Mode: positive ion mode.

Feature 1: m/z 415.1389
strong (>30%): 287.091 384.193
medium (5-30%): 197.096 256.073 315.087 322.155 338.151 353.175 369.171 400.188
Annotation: The ion is C22H23O8+. Collision energy 27.5.

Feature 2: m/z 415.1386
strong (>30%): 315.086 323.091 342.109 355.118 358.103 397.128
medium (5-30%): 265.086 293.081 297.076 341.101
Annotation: Tentatively COc1c2c(cc(CC(C)=O)c1-c1c(CC(C)=O)cc3c(c1OC)OCO3)OCO2 or a related isomer (C22H22O8, [M+H]+). Collision energy 27.5.
Fragment ions: 265.086 C17H13O3+; 293.081 C18H13O4+; 297.076 C17H13O5+; 315.086 C17H15O6+; 323.091 C19H15O5+; 355.118 C20H19O6+; 397.128 C22H21O7+
Chance of each structure for C22H22O8 [M+H]+: COc1c2c(cc(CC(C)=O)c1-c1c(CC(C)=O)cc3c(c1OC)OCO3)OCO2 42%; something else 58%

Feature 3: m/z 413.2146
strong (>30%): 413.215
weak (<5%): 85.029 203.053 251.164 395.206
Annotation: Likely formula C19H34O8 ([M+Na]+, ion C19H34NaO8+). Collision energy 27.5.
Fragment ions: 85.029 C4H5O2+; 203.053 C6H12NaO6+; 395.206 C19H32NaO7+; 413.215 C19H34NaO8+ (precursor)
Chance of each structure for C19H34O8 [M+Na]+: CC1CCC2(CC(C)(C)C(OC3OC(CO)C(O)C(O)C3O)CC2(C)O)O1 8%; CC(CCC12OC(CC1(C)C)CC2(C)O)OC1OC(CO)C(O)C(O)C1O (in silico) 7%; CC(=O)CCC1C(C)(C)CC(OC2OC(CO)C(O)C(O)C2O)CC1(C)O (in silico) 3%; something else 82%

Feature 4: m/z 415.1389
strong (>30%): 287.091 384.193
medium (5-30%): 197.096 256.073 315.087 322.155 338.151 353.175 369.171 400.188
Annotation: The ion is C22H23O8+. Collision energy 27.5.

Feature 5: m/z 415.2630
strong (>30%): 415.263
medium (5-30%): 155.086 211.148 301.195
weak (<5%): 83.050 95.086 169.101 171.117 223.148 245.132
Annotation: Formula candidates: C29H35O2+ (83% of fragment height). If C29H35O2+: fragments: 301.195 C23H25+, 245.132 C19H17+, 223.148 C17H19+, 211.148 C16H19+, 171.117 C13H15+, 169.101 C13H13+, 155.086 C12H11+, 95.086 C7H11+, 83.050 C5H7O+. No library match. Collision energy 27.5.

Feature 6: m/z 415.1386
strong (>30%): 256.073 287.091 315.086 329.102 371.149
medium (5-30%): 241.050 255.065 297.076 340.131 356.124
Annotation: Likely formula C22H22O8 ([M+H]+, ion C22H23O8+). Collision energy 27.5.
Fragment ions: 241.050 C14H9O4+; 255.065 C15H11O4+; 256.073 C15H12O4+•; 287.091 C16H15O5+; 297.076 C17H13O5+; 315.086 C17H15O6+; 329.102 C18H17O6+; 340.131 C20H20O5+•; 371.149 C21H23O6+
Chance of each structure for C22H22O8 [M+H]+: COc1c2c(cc(CC(C)=O)c1-c1c(CC(C)=O)cc3c(c1OC)OCO3)OCO2 20%; something else 80%

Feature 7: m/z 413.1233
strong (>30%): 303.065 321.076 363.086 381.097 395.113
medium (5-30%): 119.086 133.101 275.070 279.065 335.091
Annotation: Likely formula C22H20O8 ([M+H]+, ion C22H21O8+). Collision energy 27.5.
Fragment ions: 119.086 C9H11+; 133.101 C10H13+; 275.070 C18H11O3+; 279.065 C17H11O4+; 303.065 C19H11O4+; 321.076 C19H13O5+; 363.086 C21H15O6+; 381.097 C21H17O7+; 395.113 C22H19O7+
Chance of each structure for C22H20O8 [M+H]+: COC1=C(O)c2c(c(-c3ccc4c(c3)OCO4)c3c(c2OC)COC3=O)CC1OC 25%; something else 75%

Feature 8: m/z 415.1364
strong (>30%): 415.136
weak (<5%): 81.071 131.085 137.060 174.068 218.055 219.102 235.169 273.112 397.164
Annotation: By mass alone: 131.085 C10H11+. No formula scored well. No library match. Collision energy 27.5.

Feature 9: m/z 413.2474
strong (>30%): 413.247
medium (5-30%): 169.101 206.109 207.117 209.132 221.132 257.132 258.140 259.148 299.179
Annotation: Formula candidates: C29H33O2+ (76% of fragment height); C21H37N2O4S+ (95% of fragment height). If C29H33O2+: assigned ions: 299.179 C23H23+, 259.148 C20H19+, 257.132 C20H17+, 221.132 C17H17+, 209.132 C16H17+, 207.117 C16H15+, 169.101 C13H13+. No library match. Collision energy 27.5.

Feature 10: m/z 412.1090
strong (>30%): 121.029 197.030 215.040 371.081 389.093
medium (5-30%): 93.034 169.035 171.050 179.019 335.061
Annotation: By mass alone: 93.034 C6H5O+. No formula scored well. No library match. Collision energy 27.5.

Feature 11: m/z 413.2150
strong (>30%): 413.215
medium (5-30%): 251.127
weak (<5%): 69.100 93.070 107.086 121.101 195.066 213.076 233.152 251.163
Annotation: Best ion formula, uncertain: C19H34NaO8+. Collision energy 27.5.
Fragment ions: 93.070 C7H9+; 107.086 C8H11+; 121.101 C9H13+; 195.066 C10H11O4+; 213.076 C10H13O5+; 233.152 C13H22NaO2+; 251.127 C12H20NaO4+; 251.163 C13H24NaO3+; 413.215 C19H34NaO8+ (precursor)

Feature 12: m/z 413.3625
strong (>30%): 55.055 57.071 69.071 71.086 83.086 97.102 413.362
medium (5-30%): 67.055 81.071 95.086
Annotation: The ion is C25H49O4+. Collision energy 27.5.
Fragment ions: 55.055 C4H7+; 57.071 C4H9+; 67.055 C5H7+; 69.071 C5H9+; 71.086 C5H11+; 81.071 C6H9+; 83.086 C6H11+; 95.086 C7H11+; 97.102 C7H13+; 413.362 C25H49O4+ (precursor)

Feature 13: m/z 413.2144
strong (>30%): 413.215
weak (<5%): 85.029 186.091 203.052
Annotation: Best ion formula, uncertain: C19H34NaO8+. Collision energy 27.5.
Fragment ions: 85.029 C4H5O2+; 203.052 C6H12NaO6+; 413.215 C19H34NaO8+ (precursor)
Chance of each structure for C19H34O8 [M+Na]+: Rehmaionoside B, CC(O)C=CC1(O)C(C)(C)CCCC1(C)OC1OC(CO)C(O)C(O)C1O 29%; CC1CCC2(O1)C(C)(C)CC(OC1OC(CO)C(O)C(O)C1O)CC2(C)O 4%; something else 67%

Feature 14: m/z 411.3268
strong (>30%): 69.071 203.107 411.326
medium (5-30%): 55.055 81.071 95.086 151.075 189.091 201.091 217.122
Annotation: Best ion formula, uncertain: C28H43O2+. Collision energy 27.5.
Fragment ions: 55.055 C4H7+; 69.071 C5H9+; 81.071 C6H9+; 95.086 C7H11+; 151.075 C9H11O2+; 189.091 C12H13O2+; 201.091 C13H13O2+; 203.107 C13H15O2+; 217.122 C14H17O2+; 411.326 C28H43O2+ (precursor)

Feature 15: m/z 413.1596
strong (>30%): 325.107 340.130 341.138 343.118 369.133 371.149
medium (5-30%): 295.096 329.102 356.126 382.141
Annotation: Likely formula C23H24O7 ([M+H]+, ion C23H25O7+). Collision energy 27.5.
Fragment ions: 295.096 C18H15O4+; 325.107 C19H17O5+; 329.102 C18H17O6+; 340.130 C20H20O5+•; 343.118 C19H19O6+; 356.126 C20H20O6+•; 369.133 C21H21O6+; 371.149 C21H23O6+; 382.141 C22H22O6+•
Chance of each structure: CCOC(=O)c1cc(O)c2cc(OC)c(OC)cc2c1-c1ccc(OC)c(OC)c1 as [M+H]+ 18%; COC(=O)C1Cc2c(OC)cc(OC)c(OC)c2-c2cc3c(cc2CC1OC)OCO3 as [M+H-H2O]+ 4%; something else 78%

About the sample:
Organism listed for the study: Schisandra chinensis
Instrument: Q Exactive
Study: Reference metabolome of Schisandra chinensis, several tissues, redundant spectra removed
